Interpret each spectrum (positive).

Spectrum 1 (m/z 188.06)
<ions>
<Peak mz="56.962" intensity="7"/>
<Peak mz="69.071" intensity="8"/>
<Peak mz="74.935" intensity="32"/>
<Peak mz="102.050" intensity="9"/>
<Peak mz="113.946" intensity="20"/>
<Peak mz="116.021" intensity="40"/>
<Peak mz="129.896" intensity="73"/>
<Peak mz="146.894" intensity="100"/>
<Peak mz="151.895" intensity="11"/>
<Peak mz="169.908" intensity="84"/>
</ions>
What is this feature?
Likely inorganic or metal-containing ion. A better scan would help confirm this. Confidence 0.78. RT = 2.1 min

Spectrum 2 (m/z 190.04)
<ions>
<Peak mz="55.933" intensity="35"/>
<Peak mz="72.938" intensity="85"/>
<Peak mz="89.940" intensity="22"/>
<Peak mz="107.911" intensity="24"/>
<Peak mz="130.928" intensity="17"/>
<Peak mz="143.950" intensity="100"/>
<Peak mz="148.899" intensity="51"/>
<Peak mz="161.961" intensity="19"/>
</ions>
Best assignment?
Likely inorganic or metal-containing ion. A better scan would help confirm this. Confidence 0.78. RT = 2.1 min

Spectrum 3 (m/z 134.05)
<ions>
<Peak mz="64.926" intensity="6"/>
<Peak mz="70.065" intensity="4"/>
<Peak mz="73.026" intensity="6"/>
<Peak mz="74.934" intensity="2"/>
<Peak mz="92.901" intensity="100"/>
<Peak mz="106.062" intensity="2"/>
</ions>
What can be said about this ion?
Likely inorganic or metal-containing ion. Confidence 0.80. RT = 2.1 min

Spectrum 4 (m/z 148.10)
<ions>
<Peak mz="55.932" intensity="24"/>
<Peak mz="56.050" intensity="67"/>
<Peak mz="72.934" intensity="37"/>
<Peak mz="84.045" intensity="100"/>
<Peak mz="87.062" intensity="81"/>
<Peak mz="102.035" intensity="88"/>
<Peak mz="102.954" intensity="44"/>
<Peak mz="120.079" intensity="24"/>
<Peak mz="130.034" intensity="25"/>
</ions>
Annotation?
Likely inorganic or metal-containing ion. A better scan would help confirm this. Confidence 0.78. RT = 2.1 min

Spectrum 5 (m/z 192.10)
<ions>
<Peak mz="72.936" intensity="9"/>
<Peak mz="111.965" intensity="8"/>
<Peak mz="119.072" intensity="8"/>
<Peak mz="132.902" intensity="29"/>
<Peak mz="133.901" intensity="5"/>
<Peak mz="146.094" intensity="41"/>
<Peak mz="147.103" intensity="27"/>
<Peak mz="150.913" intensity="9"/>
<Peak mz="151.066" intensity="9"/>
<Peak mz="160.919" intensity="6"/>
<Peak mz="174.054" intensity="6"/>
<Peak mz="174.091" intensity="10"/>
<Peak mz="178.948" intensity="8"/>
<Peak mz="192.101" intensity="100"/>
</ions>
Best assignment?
Likely inorganic or metal-containing ion. A better scan would help confirm this. Confidence 0.78. The spectrum may be mixed. RT = 2.1 min

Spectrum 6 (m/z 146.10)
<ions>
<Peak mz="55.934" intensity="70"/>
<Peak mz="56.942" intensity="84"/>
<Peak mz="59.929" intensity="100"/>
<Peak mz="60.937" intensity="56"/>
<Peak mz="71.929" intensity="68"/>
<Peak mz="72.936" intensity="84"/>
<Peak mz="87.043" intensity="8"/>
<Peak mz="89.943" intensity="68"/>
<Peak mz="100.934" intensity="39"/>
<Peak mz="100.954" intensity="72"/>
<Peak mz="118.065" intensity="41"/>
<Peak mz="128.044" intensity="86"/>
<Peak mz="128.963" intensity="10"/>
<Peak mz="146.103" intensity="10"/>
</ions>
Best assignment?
Likely inorganic or metal-containing ion. A better scan would help confirm this. Confidence 0.78. RT = 2.1 min

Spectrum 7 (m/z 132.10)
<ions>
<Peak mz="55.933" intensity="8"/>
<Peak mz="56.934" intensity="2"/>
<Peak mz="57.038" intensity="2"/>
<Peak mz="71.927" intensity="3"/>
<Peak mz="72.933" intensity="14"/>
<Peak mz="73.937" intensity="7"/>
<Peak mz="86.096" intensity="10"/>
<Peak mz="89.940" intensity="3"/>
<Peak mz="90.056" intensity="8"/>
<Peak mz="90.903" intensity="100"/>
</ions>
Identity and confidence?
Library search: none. Formula: undetermined. Low-mass fragments fit 86.096 C5H12N+. The spectrum may be mixed. RT = 2.1 min

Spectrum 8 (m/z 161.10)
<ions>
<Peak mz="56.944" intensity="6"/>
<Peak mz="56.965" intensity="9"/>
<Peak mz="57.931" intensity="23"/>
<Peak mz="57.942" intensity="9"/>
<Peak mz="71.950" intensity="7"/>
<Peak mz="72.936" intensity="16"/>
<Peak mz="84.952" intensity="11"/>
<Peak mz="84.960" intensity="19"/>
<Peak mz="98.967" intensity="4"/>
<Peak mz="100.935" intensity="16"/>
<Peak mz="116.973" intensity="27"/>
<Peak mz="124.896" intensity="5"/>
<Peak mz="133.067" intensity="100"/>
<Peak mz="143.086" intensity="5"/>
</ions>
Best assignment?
Likely inorganic or metal-containing ion. A better scan would help confirm this. Confidence 0.78. RT = 2.1 min

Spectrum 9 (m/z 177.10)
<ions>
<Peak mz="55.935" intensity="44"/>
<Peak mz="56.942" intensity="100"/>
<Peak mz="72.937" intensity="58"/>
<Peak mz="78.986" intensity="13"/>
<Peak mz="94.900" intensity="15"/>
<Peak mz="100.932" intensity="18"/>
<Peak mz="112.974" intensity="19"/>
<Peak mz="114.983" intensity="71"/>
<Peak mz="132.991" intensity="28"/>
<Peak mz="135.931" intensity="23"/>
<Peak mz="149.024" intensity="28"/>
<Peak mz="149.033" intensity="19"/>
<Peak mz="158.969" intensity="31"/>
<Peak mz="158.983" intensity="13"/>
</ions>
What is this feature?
Likely inorganic or metal-containing ion. Confidence 0.80. RT = 2.1 min

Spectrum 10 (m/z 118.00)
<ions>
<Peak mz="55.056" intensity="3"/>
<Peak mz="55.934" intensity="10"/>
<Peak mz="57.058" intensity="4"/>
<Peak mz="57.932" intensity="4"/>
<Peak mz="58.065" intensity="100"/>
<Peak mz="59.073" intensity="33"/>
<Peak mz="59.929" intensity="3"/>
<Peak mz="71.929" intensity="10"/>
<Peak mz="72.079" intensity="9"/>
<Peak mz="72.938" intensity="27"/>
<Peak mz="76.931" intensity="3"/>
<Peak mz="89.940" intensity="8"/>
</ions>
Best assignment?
Likely inorganic or metal-containing ion. A better scan would help confirm this. Confidence 0.78. RT = 2.1 min

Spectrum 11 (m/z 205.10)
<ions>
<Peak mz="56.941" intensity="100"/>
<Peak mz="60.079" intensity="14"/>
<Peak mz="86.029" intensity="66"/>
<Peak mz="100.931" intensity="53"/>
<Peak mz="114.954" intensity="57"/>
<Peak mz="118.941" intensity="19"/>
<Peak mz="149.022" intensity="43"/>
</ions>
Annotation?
Likely inorganic or metal-containing ion. A better scan would help confirm this. Confidence 0.78. RT = 2.1 min

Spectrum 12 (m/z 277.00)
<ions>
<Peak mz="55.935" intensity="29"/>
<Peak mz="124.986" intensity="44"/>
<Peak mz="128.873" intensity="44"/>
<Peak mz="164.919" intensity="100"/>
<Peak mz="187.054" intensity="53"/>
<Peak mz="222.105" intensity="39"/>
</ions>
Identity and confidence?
Likely inorganic or metal-containing ion. A better scan would help confirm this. Confidence 0.78. RT = 2.1 min

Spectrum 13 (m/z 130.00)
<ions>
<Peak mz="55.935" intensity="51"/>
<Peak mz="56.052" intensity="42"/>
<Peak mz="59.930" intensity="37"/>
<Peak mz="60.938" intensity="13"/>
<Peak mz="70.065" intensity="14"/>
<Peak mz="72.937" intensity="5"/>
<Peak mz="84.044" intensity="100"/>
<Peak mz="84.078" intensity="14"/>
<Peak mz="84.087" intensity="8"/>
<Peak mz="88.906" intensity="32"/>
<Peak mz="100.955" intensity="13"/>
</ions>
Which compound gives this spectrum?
Likely inorganic or metal-containing ion. Confidence 0.80. RT = 2.1 min

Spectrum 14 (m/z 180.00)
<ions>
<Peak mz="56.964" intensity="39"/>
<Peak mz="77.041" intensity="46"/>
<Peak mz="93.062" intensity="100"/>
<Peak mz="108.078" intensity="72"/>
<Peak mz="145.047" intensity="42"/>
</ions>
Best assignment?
Likely inorganic or metal-containing ion. A better scan would help confirm this. Confidence 0.78. RT = 2.1 min

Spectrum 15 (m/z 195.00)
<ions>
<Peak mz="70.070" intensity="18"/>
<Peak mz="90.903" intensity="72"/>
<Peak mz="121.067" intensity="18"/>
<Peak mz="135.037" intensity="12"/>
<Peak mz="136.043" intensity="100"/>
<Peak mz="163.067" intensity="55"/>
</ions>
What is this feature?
Likely inorganic or metal-containing ion. A better scan would help confirm this. Confidence 0.78. The spectrum may be mixed. RT = 2.1 min

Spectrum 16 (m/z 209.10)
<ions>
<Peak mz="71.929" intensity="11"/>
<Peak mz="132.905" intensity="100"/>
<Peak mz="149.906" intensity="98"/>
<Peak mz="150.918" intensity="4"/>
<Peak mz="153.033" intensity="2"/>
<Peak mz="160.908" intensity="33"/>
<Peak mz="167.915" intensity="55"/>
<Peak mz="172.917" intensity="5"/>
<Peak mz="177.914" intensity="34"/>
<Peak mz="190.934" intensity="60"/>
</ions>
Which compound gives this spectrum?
Likely inorganic or metal-containing ion. Confidence 0.80. RT = 2.1 min

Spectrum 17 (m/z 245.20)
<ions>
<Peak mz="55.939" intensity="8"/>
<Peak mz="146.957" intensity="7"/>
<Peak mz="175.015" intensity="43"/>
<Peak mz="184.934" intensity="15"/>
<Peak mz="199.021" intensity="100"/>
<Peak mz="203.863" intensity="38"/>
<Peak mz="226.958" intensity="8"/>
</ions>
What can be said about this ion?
Likely inorganic or metal-containing ion. A better scan would help confirm this. Confidence 0.78. RT = 2.1 min

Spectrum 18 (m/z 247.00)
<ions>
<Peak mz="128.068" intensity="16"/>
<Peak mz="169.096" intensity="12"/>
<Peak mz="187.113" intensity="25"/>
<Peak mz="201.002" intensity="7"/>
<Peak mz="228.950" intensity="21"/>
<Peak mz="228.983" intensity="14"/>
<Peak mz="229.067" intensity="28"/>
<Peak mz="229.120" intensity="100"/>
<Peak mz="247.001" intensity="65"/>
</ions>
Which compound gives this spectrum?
Likely inorganic or metal-containing ion. A better scan would help confirm this. Confidence 0.78. RT = 2.1 min

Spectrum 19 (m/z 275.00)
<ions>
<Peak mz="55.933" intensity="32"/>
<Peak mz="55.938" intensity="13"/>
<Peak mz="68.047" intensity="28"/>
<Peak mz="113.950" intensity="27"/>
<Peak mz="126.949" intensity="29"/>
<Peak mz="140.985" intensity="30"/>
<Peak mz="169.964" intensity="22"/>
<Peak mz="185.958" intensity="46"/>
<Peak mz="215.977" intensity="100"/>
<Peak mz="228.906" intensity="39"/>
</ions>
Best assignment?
Likely inorganic or metal-containing ion. A better scan would help confirm this. Confidence 0.78. RT = 2.1 min

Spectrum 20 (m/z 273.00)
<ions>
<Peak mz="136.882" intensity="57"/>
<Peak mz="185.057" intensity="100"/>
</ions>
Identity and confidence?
Likely inorganic or metal-containing ion. A better scan would help confirm this. Confidence 0.78. The spectrum may be mixed. RT = 2.1 min

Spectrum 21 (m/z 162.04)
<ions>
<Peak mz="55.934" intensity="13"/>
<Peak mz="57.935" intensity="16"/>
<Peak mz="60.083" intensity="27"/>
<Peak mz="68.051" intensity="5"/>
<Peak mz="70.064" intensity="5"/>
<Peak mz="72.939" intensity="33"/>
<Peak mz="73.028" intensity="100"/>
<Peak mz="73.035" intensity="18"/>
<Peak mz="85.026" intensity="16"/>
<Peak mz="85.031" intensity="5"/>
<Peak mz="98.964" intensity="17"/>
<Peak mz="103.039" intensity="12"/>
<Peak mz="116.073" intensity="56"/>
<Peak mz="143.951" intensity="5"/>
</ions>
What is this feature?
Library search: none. Formula: undetermined. Low-mass fragments fit 103.039 C4H7O3+, 73.028 C3H5O2+. RT = 2.1 min

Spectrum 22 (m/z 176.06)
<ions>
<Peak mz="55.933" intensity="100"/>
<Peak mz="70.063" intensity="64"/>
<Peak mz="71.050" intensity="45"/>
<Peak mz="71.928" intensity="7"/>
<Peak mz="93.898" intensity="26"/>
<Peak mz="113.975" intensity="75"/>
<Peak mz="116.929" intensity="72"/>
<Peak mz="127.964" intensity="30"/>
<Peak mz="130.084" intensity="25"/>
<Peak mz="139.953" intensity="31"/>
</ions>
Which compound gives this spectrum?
Likely inorganic or metal-containing ion. A better scan would help confirm this. Confidence 0.78. RT = 2.1 min

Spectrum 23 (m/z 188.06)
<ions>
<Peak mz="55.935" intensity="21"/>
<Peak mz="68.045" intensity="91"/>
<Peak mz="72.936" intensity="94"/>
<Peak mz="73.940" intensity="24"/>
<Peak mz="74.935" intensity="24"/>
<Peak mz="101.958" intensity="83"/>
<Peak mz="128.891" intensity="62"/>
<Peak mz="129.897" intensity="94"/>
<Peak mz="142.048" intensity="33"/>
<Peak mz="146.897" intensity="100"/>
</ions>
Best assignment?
Likely inorganic or metal-containing ion. A better scan would help confirm this. Confidence 0.78. RT = 2.1 min

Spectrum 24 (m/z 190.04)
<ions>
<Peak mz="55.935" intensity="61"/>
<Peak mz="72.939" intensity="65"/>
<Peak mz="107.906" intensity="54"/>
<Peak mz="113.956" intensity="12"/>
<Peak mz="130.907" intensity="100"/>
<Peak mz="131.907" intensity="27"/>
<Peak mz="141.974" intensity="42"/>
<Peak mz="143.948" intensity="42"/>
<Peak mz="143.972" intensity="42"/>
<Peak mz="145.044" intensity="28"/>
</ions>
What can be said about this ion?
Likely inorganic or metal-containing ion. A better scan would help confirm this. Confidence 0.78. RT = 2.1 min

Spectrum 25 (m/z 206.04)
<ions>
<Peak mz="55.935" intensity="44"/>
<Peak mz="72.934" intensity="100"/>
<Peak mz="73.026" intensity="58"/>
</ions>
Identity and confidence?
Likely inorganic or metal-containing ion. A better scan would help confirm this. Confidence 0.78. RT = 2.1 min

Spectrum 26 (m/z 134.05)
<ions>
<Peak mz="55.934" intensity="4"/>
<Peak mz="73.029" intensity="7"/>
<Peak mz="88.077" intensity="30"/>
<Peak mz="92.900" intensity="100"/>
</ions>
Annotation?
Likely inorganic or metal-containing ion. A better scan would help confirm this. Confidence 0.78. RT = 2.1 min

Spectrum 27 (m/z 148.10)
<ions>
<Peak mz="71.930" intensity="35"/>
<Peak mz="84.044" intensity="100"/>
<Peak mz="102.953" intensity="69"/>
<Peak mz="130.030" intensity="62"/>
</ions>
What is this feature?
Likely inorganic or metal-containing ion. A better scan would help confirm this. Confidence 0.78. RT = 2.1 min

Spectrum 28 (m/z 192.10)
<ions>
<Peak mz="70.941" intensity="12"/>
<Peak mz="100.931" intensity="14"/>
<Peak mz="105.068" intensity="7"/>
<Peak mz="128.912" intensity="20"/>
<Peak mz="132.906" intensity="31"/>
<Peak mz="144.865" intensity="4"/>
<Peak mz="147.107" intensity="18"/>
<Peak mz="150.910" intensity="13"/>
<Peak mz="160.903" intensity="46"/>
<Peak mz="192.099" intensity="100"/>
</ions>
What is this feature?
Likely inorganic or metal-containing ion. A better scan would help confirm this. Confidence 0.78. The spectrum may be mixed. RT = 2.1 min

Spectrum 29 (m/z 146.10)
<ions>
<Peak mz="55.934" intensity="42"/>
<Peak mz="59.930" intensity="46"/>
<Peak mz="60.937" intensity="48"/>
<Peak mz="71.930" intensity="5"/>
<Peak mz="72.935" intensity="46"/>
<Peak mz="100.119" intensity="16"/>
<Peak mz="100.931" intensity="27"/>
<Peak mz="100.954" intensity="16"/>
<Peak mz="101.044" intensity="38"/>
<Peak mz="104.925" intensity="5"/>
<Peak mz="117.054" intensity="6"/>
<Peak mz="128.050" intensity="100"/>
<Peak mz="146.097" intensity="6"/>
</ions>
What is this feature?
Likely inorganic or metal-containing ion. A better scan would help confirm this. Confidence 0.78. RT = 2.1 min

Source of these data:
Sample origin: Mus musculus
MS platform: ABI Sciex 5600 TripleTOF
This injection: treatment: none (chow diet); material: serum; genotype: Ahr knockout (Ahr-/-); chromatography: Reversed phase; ACQUITY UPLC BEH C18 (100 x 2.1mm,1.7um)
Study: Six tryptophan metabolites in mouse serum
